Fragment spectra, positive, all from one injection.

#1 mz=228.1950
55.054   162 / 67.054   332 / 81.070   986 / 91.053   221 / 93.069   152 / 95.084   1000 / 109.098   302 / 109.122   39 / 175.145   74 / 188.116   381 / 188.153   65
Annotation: Ion formula probably C13H26NO2+. This spectrum alone may not be enough to confirm it.

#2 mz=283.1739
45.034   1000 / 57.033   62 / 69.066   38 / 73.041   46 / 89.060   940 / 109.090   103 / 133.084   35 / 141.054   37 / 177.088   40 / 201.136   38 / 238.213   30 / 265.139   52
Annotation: Candidate ion formulas, none certain: C12H27O7+ (49% of fragment height). Top candidate: [M+H]+ of C12H26O7. If C12H27O7+: assigned ions: 89.060 C4H9O2+, 57.033 C3H5O+, 45.034 C2H5O+.

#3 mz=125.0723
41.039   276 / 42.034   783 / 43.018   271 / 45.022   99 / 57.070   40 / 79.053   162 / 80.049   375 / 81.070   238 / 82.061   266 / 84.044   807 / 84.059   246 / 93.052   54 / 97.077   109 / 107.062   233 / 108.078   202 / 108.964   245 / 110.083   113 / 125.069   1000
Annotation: Precursor loses H2O to 107.062, CO to 97.077. Low-mass fragments fit 81.070 C6H9+, 80.049 C5H6N+, 57.070 C4H9+, 43.018 C2H3O+, 42.034 C2H4N+, 41.039 C3H5+.

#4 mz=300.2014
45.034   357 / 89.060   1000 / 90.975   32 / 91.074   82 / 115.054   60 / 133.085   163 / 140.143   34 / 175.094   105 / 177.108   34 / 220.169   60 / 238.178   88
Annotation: [M+NH4]+ of C12H26O7, probably Hexaethylene glycol, OCCOCCOCCOCCOCCOCCO.
Ranked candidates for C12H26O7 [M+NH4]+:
  Hexaethylene glycol, OCCOCCOCCOCCOCCOCCO 88%
  something else 12%
Assigned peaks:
  m/z 45.034 C2H5O+
  m/z 89.060 C4H9O2+ (piece *CCOCCO)
  m/z 115.054 C9H7+
  m/z 133.085 C6H13O3+ (piece *CCOCCOCCO)

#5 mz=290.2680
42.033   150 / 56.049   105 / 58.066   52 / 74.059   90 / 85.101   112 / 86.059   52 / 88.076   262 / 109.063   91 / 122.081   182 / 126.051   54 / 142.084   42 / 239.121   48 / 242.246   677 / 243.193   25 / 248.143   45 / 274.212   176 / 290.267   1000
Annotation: Ion formula probably C16H36NO3+. This spectrum alone may not be enough to confirm it.
Ranked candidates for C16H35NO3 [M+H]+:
  N,N-bis(2-hydroxyethyl)dodecan-1-amine oxide, CCCCCCCCCCCC[N+]([O-])(CCO)CCO 34%
  something else 66%
Assigned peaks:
  m/z 42.033 C2H4N+
  m/z 56.049 C3H6N+
  m/z 58.066 C3H8N+
  m/z 74.059 C3H8NO+
  m/z 85.101 C6H13+
  m/z 86.059 C4H8NO+
  m/z 88.076 C4H10NO+
  m/z 122.081 C4H12NO3+
  m/z 242.246 C15H32NO+
  m/z 290.267 C16H36NO3+ (precursor)

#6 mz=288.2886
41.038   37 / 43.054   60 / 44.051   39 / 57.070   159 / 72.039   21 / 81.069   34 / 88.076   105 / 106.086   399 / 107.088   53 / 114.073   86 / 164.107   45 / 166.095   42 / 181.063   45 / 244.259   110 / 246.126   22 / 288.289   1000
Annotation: Ion formula C17H38NO2+; adduct and structure open.
Ranked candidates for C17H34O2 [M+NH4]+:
  Methyl hexadecanoate, CCCCCCCCCCCCCCCC(=O)OC 30%
  FA 17:0, CCCCCCCCCCCCCCCCC(=O)O 6%
  something else 64%
Assigned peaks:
  m/z 41.038 C3H5+
  m/z 43.054 C3H7+
  m/z 57.070 C4H9+
  m/z 88.076 C4H10NO+
  m/z 106.086 C4H12NO2+
  m/z 288.289 C17H38NO2+ (precursor)

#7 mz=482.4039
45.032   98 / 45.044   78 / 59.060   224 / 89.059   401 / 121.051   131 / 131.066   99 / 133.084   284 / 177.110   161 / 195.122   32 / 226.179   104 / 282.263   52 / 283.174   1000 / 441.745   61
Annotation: Ion formula probably C25H56NO7+. This spectrum alone may not be enough to confirm it.
Ranked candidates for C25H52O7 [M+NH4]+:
  CCCCCCCCCCCCCOCCOCCOCCOCCOCCOCCO 16%
  CCCCCCCCCCCC(C)OCCOCCOCCOCCOCCOCCO (in silico) 6%
  something else 78%
Assigned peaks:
  m/z 45.032 C2H5O+
  m/z 226.179 C13H24NO2+
  m/z 283.174 C12H27O7+

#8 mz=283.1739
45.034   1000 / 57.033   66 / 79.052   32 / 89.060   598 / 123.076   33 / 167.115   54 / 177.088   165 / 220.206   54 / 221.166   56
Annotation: Candidate ion formulas, none certain: C12H27O7+ (49% of fragment height). Top candidate: [M+H]+ of C12H26O7. If C12H27O7+: peaks explained: 89.060 C4H9O2+, 57.033 C3H5O+, 45.034 C2H5O+.

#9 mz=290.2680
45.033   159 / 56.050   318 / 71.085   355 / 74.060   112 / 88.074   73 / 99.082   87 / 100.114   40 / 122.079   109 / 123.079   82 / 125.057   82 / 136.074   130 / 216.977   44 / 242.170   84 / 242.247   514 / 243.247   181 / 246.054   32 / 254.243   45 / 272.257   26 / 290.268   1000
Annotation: Ion formula probably C16H36NO3+.
Assigned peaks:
  m/z 45.033 C2H5O+
  m/z 56.050 C3H6N+
  m/z 71.085 C5H11+
  m/z 74.060 C3H8NO+
  m/z 242.247 C15H32NO+
  m/z 272.257 C16H34NO2+
  m/z 290.268 C16H36NO3+ (precursor)

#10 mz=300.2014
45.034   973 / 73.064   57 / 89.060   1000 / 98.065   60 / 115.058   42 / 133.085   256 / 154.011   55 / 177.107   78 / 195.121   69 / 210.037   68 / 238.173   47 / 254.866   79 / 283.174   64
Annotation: [M+NH4]+ of C12H26O7, probably Hexaethylene glycol, OCCOCCOCCOCCOCCOCCO.
Ranked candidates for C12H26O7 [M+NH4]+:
  Hexaethylene glycol, OCCOCCOCCOCCOCCOCCO 89%
  something else 11%
Assigned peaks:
  m/z 45.034 C2H5O+
  m/z 73.064 C4H9O+
  m/z 89.060 C4H9O2+ (piece *CCOCCO)
  m/z 195.121 C8H19O5+ (piece *OCCOCCOCCOCCO)
  m/z 283.174 C12H27O7+

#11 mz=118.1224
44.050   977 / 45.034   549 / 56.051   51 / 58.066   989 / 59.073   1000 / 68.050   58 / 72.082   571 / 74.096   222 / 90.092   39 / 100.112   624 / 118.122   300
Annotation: [M+H]+ of C6H15NO, probably N,N-Diethylethanolamine, CCN(CC)CCO.
Ranked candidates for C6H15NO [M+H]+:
  N,N-Diethylethanolamine, CCN(CC)CCO 80%
  something else 20%
Assigned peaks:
  m/z 44.050 C2H6N+
  m/z 45.034 C2H5O+
  m/z 58.066 C3H8N+
  m/z 72.082 C4H10N+
  m/z 74.096 C4H12N+
  m/z 100.112 C6H14N+
  m/z 118.122 C6H16NO+ (precursor)

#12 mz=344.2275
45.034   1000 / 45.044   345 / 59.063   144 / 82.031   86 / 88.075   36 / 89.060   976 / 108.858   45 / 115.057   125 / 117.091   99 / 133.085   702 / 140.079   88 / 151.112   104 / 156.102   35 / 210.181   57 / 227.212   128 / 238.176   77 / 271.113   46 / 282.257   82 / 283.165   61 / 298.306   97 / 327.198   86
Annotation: Low-mass fragments fit 151.112 C10H15O+, 89.060 C4H9O2+, 45.034 C2H5O+.

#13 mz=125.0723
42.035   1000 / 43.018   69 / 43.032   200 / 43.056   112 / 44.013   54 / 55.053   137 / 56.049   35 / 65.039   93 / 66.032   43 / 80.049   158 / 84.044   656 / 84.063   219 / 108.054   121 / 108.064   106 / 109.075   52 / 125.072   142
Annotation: Low-mass fragments fit 109.075 C6H9N2+, 84.044 C4H6NO+, 65.039 C5H5+, 43.018 C2H3O+, 42.035 C2H4N+.

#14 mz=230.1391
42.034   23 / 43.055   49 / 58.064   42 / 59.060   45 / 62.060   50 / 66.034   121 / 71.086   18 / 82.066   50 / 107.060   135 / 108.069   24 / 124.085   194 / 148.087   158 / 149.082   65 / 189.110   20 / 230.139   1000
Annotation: Ion formula probably C12H16N5+.
Assigned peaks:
  m/z 42.034 C2H4N+
  m/z 43.055 C3H7+
  m/z 58.064 C3H8N+
  m/z 59.060 C2H7N2+
  m/z 66.034 C4H4N+
  m/z 71.086 C5H11+
  m/z 107.060 C6H7N2+
  m/z 108.069 C6H8N2+•
  m/z 148.087 C8H10N3+
  m/z 149.082 C7H9N4+
  m/z 230.139 C12H16N5+ (precursor)

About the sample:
Species: Homo sapiens
Mass spectrometer: 6545 Q-TOF LC/MS
Study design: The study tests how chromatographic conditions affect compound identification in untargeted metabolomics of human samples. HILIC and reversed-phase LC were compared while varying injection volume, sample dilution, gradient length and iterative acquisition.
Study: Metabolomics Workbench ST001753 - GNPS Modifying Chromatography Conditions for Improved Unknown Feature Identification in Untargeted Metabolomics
